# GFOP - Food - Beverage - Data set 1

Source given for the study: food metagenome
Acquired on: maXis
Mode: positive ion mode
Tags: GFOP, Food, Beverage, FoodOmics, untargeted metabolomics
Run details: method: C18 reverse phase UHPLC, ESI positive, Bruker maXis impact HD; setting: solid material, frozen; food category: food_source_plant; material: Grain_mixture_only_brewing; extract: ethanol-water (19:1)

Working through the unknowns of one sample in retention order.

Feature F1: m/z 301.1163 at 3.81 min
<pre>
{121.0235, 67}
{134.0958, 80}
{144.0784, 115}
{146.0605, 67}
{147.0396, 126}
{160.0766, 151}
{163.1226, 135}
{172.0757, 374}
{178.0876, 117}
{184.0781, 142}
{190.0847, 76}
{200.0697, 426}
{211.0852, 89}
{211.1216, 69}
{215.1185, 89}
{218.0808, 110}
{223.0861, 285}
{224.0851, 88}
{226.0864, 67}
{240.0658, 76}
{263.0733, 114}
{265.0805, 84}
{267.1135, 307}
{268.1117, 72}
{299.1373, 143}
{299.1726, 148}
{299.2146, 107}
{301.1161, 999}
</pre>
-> Low-mass fragments fit 163.1226 C10H15N2+, 134.0958 C9H12N+. No formula scored well. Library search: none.

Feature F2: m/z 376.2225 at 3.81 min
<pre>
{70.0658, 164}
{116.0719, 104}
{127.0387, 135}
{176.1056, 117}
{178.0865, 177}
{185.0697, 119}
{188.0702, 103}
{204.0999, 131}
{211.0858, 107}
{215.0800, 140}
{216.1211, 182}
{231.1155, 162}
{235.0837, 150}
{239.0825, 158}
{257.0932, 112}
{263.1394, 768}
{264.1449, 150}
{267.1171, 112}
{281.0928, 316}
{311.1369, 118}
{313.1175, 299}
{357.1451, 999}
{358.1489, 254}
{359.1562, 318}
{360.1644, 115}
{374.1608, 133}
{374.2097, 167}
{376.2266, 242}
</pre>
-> Ion formula probably C20H30N3O4+. A better scan would help confirm this.

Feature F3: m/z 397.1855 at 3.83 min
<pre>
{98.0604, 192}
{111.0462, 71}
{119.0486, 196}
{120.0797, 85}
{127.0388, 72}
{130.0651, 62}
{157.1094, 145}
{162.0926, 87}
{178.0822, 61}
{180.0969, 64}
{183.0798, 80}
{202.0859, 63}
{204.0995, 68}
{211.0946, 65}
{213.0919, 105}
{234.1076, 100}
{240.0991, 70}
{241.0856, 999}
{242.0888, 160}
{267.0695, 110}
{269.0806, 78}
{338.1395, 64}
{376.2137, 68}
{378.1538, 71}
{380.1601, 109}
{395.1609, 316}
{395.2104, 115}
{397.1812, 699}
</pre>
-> Low-mass fragments fit 130.0651 C9H8N+, 127.0388 C6H7O3+, 120.0797 C8H10N+, 98.0604 C5H8NO+. No formula scored well. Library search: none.
